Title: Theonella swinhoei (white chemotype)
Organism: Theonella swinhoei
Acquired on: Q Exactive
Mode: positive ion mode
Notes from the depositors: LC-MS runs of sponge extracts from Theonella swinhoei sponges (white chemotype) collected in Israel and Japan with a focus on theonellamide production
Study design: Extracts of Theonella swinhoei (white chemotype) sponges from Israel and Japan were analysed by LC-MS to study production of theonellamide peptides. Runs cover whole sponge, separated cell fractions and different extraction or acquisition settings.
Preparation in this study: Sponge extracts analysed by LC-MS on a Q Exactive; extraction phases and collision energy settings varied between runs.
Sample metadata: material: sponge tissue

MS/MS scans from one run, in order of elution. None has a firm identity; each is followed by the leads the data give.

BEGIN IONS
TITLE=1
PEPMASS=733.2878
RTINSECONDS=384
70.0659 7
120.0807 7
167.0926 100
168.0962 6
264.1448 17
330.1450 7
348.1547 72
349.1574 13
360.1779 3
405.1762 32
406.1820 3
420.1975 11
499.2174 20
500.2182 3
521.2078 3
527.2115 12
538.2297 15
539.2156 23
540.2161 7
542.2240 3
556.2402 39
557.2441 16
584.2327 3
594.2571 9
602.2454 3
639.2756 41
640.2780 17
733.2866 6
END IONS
By mass alone: 120.0807 C8H10N+, 70.0659 C4H8N+.

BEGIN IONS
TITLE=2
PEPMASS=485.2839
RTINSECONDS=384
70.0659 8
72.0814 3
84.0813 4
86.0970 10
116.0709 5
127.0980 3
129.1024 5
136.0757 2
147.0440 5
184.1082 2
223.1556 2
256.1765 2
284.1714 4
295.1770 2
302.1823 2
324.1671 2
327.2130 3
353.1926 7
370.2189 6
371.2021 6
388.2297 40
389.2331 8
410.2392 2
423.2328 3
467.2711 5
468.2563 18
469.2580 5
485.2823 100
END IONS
By mass alone: 136.0757 C8H10NO+, 129.1024 C6H13N2O+, 127.0980 C5H11N4+, 116.0709 C5H10NO2+, 86.0970 C5H12N+, 84.0813 C5H10N+, 72.0814 C4H10N+, 70.0659 C4H8N+. Possible markers: 86.0970 (leucine or isoleucine immonium), 70.0659 (proline immonium).

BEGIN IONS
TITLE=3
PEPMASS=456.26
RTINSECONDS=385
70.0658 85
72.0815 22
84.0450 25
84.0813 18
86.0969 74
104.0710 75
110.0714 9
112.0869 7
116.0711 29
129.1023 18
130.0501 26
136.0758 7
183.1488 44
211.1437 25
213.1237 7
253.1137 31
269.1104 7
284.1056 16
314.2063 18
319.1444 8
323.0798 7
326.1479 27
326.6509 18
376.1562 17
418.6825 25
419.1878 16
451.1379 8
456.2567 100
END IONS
By mass alone: 136.0758 C8H10NO+, 130.0501 C5H8NO3+, 129.1023 C6H13N2O+, 116.0711 C5H10NO2+, 112.0869 C5H10N3+, 110.0714 C5H8N3+, 104.0710 C4H10NO2+, 86.0969 C5H12N+, 84.0813 C5H10N+, 84.0450 C4H6NO+, 72.0815 C4H10N+, 70.0658 C4H8N+. Possible markers: 86.0969 (leucine or isoleucine immonium), 84.0813 (lysine or pipecolate immonium), 84.0450 (glutamate or glutamine fragment).

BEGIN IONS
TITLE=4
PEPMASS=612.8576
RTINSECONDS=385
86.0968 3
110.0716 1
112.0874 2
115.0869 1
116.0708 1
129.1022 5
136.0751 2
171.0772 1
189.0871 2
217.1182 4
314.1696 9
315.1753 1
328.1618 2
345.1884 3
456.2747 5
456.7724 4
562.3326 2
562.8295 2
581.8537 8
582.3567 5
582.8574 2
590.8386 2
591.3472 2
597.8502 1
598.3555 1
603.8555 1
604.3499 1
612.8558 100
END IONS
By mass alone: 171.0772 C7H11N2O3+, 129.1022 C6H13N2O+, 116.0708 C5H10NO2+, 115.0869 C5H11N2O+, 112.0874 C5H10N3+, 110.0716 C5H8N3+, 86.0968 C5H12N+. Possible markers: 86.0968 (leucine or isoleucine immonium).

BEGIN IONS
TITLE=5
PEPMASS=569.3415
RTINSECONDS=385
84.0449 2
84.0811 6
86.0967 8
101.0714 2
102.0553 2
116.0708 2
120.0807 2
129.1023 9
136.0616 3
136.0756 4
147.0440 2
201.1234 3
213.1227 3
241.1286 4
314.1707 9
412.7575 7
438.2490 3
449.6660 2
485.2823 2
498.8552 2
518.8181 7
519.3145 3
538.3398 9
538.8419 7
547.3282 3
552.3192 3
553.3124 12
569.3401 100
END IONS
By mass alone: 136.0756 C8H10NO+, 129.1023 C6H13N2O+, 120.0807 C8H10N+, 116.0708 C5H10NO2+, 102.0553 C4H8NO2+, 101.0714 C4H9N2O+, 86.0967 C5H12N+, 84.0811 C5H10N+, 84.0449 C4H6NO+. Possible markers: 136.0756 (tyrosine immonium), 120.0807 (phenylalanine immonium), 86.0967 (leucine or isoleucine immonium).

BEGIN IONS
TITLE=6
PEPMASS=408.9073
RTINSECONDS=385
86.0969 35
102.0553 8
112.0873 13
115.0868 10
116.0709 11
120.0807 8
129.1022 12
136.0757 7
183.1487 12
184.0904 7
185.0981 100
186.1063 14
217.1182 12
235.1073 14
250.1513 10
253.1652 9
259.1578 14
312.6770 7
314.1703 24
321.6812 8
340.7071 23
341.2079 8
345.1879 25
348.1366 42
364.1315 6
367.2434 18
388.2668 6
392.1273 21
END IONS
By mass alone: 136.0757 C8H10NO+, 129.1022 C6H13N2O+, 120.0807 C8H10N+, 116.0709 C5H10NO2+, 115.0868 C5H11N2O+, 112.0873 C5H10N3+, 102.0553 C4H8NO2+, 86.0969 C5H12N+. Possible markers: 86.0969 (leucine or isoleucine immonium).

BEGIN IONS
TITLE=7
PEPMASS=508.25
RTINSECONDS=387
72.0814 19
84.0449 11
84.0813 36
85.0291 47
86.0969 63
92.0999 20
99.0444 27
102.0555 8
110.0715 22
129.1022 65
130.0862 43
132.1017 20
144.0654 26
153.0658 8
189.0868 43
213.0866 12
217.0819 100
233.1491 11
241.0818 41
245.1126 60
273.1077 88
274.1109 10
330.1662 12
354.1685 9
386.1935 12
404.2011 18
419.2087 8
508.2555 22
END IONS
By mass alone: 153.0658 C7H9N2O2+, 144.0654 C6H10NO3+, 130.0862 C6H12NO2+, 129.1022 C6H13N2O+, 110.0715 C5H8N3+, 102.0555 C4H8NO2+, 99.0444 C5H7O2+, 86.0969 C5H12N+, 85.0291 C4H5O2+, 84.0813 C5H10N+, 84.0449 C4H6NO+, 72.0814 C4H10N+. Possible markers: 110.0715 (histidine immonium), 86.0969 (leucine or isoleucine immonium), 84.0813 (lysine or pipecolate immonium).

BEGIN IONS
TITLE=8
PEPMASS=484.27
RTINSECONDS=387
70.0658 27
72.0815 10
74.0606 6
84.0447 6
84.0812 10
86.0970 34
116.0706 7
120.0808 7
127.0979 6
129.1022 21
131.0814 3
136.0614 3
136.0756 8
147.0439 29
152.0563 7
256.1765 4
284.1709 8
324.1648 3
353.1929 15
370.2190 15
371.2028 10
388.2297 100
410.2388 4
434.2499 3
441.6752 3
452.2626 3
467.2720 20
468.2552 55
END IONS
By mass alone: 129.1022 C6H13N2O+, 127.0979 C5H11N4+, 120.0808 C8H10N+, 116.0706 C5H10NO2+, 86.0970 C5H12N+, 84.0812 C5H10N+, 84.0447 C4H6NO+, 74.0606 C3H8NO+, 72.0815 C4H10N+, 70.0658 C4H8N+. Possible markers: 86.0970 (leucine or isoleucine immonium), 70.0658 (proline immonium).
